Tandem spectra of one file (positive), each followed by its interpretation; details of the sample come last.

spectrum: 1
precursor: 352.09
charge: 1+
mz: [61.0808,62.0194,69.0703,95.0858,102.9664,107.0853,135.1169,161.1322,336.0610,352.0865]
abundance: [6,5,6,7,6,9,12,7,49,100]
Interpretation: Best ion formula, uncertain: C18H16NaO6+. The selected precursor is its M+1 isotope peak. tR 243 s.

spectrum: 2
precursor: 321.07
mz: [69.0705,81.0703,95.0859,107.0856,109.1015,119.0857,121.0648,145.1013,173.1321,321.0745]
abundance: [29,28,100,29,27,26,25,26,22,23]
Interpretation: Small ions: 119.0857 C9H11+, 109.1015 C8H13+, 107.0856 C8H11+, 95.0859 C7H11+, 81.0703 C6H9+, 69.0705 C5H9+. tR 250 s.

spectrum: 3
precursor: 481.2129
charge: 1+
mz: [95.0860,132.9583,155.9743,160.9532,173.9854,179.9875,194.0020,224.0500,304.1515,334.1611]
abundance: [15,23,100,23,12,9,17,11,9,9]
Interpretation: Small ions: 95.0860 C7H11+. tR 260 s.

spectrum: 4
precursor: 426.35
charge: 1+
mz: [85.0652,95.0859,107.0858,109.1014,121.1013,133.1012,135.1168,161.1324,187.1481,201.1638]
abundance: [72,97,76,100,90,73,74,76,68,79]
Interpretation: Small ions: 109.1014 C8H13+, 107.0858 C8H11+, 95.0859 C7H11+. tR 269 s.

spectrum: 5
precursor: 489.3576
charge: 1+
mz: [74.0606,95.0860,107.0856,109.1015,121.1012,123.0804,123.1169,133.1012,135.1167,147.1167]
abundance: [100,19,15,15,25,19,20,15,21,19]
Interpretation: Small ions: 109.1015 C8H13+, 107.0856 C8H11+, 95.0860 C7H11+, 74.0606 C3H8NO+. tR 286 s.

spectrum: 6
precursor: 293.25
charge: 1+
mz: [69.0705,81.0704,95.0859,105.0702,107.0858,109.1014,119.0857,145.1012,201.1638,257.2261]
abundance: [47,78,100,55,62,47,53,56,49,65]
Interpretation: Small ions: 81.0704 C6H9+, 69.0705 C5H9+. tR 247 s.

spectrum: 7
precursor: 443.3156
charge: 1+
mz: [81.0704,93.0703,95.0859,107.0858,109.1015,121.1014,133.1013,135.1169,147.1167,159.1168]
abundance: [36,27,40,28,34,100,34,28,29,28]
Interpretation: Small ions: 109.1015 C8H13+, 107.0858 C8H11+, 95.0859 C7H11+, 93.0703 C7H9+, 81.0704 C6H9+. tR 282 s.

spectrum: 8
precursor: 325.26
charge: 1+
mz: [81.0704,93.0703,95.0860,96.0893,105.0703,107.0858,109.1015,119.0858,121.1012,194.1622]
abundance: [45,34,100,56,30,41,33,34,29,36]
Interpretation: Small ions: 119.0858 C9H11+, 109.1015 C8H13+, 107.0858 C8H11+, 105.0703 C8H9+, 95.0860 C7H11+, 93.0703 C7H9+, 81.0704 C6H9+. tR 261 s.

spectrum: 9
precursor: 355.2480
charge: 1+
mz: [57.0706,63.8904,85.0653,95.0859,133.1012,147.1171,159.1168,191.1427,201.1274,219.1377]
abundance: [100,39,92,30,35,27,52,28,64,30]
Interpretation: Small ions: 95.0859 C7H11+, 85.0653 C5H9O+, 57.0706 C4H9+. tR 251 s.

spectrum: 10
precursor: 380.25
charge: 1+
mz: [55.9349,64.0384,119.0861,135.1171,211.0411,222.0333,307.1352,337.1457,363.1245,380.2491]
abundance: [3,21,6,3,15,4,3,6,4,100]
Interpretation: Small ions: 119.0861 C9H11+. tR 248 s.

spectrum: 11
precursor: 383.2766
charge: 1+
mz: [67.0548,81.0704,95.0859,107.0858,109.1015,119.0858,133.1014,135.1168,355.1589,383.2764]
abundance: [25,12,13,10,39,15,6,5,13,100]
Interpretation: Small ions: 119.0858 C9H11+, 109.1015 C8H13+, 107.0858 C8H11+, 95.0859 C7H11+, 81.0704 C6H9+, 67.0548 C5H7+. tR 277 s.

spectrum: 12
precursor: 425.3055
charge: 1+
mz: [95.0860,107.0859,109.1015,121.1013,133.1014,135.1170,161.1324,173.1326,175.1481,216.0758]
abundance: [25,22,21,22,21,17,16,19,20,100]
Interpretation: Small ions: 109.1015 C8H13+, 107.0859 C8H11+, 95.0860 C7H11+. tR 288 s.

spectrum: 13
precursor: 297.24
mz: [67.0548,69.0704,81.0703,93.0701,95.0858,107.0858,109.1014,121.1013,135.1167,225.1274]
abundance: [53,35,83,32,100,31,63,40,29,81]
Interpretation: Small ions: 95.0858 C7H11+, 93.0701 C7H9+, 81.0703 C6H9+, 69.0704 C5H9+, 67.0548 C5H7+. tR 265 s.

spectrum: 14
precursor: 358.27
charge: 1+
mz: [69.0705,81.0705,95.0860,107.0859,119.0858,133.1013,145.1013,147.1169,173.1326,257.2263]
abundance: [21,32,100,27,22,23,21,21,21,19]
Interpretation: Small ions: 119.0858 C9H11+, 107.0859 C8H11+, 95.0860 C7H11+, 81.0705 C6H9+, 69.0705 C5H9+. tR 247 s.

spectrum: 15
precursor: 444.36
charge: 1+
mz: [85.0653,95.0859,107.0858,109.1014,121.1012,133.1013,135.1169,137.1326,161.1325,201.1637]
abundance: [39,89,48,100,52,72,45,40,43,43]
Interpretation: Small ions: 137.1326 C10H17+, 109.1014 C8H13+, 107.0858 C8H11+, 95.0859 C7H11+, 85.0653 C5H9O+. tR 269 s.

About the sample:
Organism: Euphorbiaceae
MS platform: Q-Exactive Plus
Preparation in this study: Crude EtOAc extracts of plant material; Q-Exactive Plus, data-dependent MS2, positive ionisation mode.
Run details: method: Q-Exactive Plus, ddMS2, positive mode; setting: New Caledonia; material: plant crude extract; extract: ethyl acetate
Study: New Caledonian Euphorbiaceae part1
Tags: euphorbiaceae, new-caledonia
